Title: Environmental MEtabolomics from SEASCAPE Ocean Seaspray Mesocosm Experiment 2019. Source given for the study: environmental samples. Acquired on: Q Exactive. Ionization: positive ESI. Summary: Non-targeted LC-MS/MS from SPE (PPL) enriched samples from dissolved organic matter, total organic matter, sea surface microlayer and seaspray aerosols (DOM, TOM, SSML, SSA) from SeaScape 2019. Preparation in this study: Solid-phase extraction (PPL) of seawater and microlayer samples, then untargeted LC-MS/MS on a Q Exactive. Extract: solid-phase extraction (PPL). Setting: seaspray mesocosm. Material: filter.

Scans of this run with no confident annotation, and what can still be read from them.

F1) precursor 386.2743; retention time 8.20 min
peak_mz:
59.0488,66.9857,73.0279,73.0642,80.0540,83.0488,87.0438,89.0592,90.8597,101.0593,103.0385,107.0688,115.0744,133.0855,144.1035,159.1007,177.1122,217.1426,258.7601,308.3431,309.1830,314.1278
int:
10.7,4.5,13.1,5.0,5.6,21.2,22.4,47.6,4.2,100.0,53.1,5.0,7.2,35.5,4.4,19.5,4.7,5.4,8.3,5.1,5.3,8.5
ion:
C3H7O+,-,C3H5O2+,C4H9O+,-,C5H7O+,C4H7O2+,C4H9O2+,-,C5H9O2+,C4H7O3+,-,C6H11O2+,C6H13O3+,-,C8H15O3+,C8H17O4+,-,-,-,-,-
Result: Ion formula probably C17H40NO8+. The call may need more than this one scan. Confidence 0.59.
Chance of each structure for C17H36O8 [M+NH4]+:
pentaerythritol propoxylate (5/4 PO/OH), CC(O)COCC(COCC(C)O)(COCC(C)O)COCC(C)O: 0.10
OCCCOCC(COCCCO)(COCCCO)COCCCO: 0.08
something else: 0.82

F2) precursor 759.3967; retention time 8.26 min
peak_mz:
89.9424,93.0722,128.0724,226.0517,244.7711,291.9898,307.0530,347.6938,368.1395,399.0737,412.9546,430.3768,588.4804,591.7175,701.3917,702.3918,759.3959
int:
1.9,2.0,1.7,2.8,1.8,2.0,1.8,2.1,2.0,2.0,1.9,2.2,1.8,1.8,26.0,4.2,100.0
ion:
-,-,-,-,-,-,-,-,C26H19NNa+,-,-,-,-,-,-,-,C45H56N2NaO7+ precursor
Result: Ion formula probably C45H56N2NaO7+. Confidence 0.51.

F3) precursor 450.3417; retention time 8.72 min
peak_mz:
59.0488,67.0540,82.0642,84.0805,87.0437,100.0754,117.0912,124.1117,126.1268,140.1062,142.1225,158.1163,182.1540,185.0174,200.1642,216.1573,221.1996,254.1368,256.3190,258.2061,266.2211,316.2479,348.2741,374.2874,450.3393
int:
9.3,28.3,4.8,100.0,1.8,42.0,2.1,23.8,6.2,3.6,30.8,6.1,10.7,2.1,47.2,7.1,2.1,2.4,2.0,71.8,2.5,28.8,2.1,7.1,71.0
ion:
C3H7O+,C5H7+,C5H8N+,C5H10N+,-,C5H10NO+,-,C8H14N+,C8H16N+,-,C8H16NO+,C8H16NO2+,C11H20NO+,-,C11H22NO2+,-,-,-,-,C14H28NO3+,-,C17H34NO4+,-,-,C23H48NO7+ precursor
Result: C23H48NO7+; most likely C23H47NO7 as [M+H]+. No structure assigned. Class: Organooxygen compounds. Confidence 0.81.

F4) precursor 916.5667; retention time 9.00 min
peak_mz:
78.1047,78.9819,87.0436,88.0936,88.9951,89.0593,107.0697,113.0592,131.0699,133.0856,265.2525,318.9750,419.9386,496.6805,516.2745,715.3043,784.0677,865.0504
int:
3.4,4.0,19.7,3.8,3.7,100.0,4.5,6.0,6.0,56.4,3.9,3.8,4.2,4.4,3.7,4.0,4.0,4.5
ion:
-,-,C4H7O2+,-,-,C4H9O2+ (*CCOCCO),C4H11O3+ (*OCCOCCO),C6H9O2+,C6H11O3+,C6H13O3+ (*CCOCCOCCO),-,-,-,-,-,-,-,-
Result: [M+NH4]+ of C40H82O21, probably OCCOCCOCCOCCOCCOCCOCCOCCOCCOCCOCCOCCOCCOCCOCCOCCOCCOCCOCCOCCO. Class: Organooxygen compounds. Confidence 0.75.
Chance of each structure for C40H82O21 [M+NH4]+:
OCCOCCOCCOCCOCCOCCOCCOCCOCCOCCOCCOCCOCCOCCOCCOCCOCCOCCOCCOCCO: 0.75
something else: 0.25

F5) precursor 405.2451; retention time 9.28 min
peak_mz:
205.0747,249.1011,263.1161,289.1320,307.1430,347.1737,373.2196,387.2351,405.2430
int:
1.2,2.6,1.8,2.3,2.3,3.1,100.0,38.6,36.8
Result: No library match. Ranked ion formulas (unconfirmed): C24H37O3S+ (65% of fragment height). Mass differences fit H2O to 387.2351, CH4O to 373.2196.

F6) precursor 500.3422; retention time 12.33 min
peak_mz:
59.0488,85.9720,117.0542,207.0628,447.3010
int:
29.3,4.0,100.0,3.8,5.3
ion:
C3H7O+,-,C5H9O3+,-,-
Result: Ion formula probably C23H50NO10+. Confidence 0.62.

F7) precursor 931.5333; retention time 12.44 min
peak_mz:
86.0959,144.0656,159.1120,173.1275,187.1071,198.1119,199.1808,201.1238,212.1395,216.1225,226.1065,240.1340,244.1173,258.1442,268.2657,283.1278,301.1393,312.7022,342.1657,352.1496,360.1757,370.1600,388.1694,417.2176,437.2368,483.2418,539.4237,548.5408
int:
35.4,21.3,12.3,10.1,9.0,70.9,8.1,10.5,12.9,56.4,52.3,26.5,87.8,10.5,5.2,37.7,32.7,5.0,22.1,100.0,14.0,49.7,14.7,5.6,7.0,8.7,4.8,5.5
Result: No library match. No formula scored well. Low-mass fragments fit 159.1120 C7H15N2O2+, 144.0656 C6H10NO3+, 86.0959 C5H12N+.

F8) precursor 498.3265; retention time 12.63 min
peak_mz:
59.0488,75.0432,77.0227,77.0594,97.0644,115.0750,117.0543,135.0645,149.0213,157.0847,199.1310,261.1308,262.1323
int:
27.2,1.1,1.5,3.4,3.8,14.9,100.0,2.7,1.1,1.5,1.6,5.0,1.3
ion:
C3H7O+,-,-,-,-,C6H11O2+,C5H9O3+,-,-,-,-,-,-
Result: Ion formula probably C23H48NO10+. Confidence 0.66.
